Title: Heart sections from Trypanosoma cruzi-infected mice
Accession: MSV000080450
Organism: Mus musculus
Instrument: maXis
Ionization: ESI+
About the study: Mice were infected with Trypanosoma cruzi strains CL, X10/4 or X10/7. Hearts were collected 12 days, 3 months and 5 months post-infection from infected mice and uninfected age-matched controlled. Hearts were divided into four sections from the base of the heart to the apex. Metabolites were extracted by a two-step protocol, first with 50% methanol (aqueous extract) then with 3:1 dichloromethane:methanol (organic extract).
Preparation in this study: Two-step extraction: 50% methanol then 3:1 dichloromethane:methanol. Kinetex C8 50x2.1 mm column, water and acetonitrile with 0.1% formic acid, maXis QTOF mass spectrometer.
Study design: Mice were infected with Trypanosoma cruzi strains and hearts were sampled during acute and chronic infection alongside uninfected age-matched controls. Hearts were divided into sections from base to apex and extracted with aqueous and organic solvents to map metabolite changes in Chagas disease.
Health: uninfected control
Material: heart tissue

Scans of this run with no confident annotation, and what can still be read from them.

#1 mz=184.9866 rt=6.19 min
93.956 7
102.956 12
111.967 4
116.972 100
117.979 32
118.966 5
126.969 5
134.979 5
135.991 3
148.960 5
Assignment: Reads as inorganic or metal-containing ion.

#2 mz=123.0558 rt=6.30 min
78.034 10 C5H4N+
80.049 100 C5H6N+
88.024 6
90.951 5
96.045 35 C5H6NO+
97.045 6
106.068 6
108.963 6
117.958 6
123.055 70 C6H7N2O+ (precursor)
Assignment: Likely Nicotinamide, NC(=O)c1cccnc1 (C6H6N2O, [M+H]+). This scan alone may not settle the call.
Possible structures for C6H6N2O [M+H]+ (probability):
- Nicotinamide, NC(=O)c1cccnc1 (0.81)
- something else (0.19)

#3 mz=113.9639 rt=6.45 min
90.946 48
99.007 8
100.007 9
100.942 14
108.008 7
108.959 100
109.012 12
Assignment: Reads as inorganic or metal-containing ion.

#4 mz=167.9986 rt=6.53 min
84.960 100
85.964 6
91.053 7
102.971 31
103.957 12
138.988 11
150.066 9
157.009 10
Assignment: Reads as inorganic or metal-containing ion. This scan alone may not settle the call.

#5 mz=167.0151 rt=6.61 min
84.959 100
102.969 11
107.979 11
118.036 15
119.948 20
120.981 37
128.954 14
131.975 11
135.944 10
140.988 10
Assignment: Reads as inorganic or metal-containing ion. This scan alone may not settle the call.

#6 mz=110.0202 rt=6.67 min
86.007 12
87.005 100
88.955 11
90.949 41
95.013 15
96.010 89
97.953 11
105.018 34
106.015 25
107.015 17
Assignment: Likely magnesium adduct ion: MgC2H7O2Na+. This scan alone may not settle the call.

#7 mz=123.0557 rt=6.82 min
78.034 8 C5H4N+
79.026 3
80.049 100 C5H6N+
90.949 6
96.044 23 C5H6NO+
97.049 3
99.947 5
106.032 2
117.958 2
123.055 79 C6H7N2O+ (precursor)
Assignment: Likely Nicotinamide, NC(=O)c1cccnc1 (C6H6N2O, [M+H]+).
Possible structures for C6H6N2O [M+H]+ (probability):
- Nicotinamide, NC(=O)c1cccnc1 (0.85)
- something else (0.15)

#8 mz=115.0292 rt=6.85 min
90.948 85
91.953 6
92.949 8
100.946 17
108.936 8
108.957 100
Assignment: Reads as inorganic or metal-containing ion.

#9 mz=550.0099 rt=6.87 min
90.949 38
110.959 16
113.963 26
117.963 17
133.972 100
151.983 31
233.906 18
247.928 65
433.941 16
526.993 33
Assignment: Reads as inorganic or metal-containing ion. This scan alone may not settle the call.

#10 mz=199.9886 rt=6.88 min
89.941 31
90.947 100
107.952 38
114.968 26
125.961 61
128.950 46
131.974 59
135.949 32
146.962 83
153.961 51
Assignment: Reads as inorganic or metal-containing ion. This scan alone may not settle the call.

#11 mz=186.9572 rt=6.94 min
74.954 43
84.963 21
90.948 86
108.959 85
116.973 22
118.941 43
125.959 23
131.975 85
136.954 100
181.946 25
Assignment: Reads as inorganic or metal-containing ion.

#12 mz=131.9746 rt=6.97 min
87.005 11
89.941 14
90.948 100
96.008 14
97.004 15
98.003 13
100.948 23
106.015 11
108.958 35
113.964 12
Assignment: Reads as inorganic or metal-containing ion.

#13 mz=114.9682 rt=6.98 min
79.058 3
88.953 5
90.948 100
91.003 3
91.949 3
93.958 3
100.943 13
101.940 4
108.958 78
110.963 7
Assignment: Reads as inorganic or metal-containing ion.

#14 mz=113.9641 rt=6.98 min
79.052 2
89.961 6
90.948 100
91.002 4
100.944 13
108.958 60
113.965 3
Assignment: Reads as inorganic or metal-containing ion.

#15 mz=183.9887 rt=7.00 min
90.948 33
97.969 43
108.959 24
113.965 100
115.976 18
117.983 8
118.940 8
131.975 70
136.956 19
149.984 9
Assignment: Reads as inorganic or metal-containing ion.
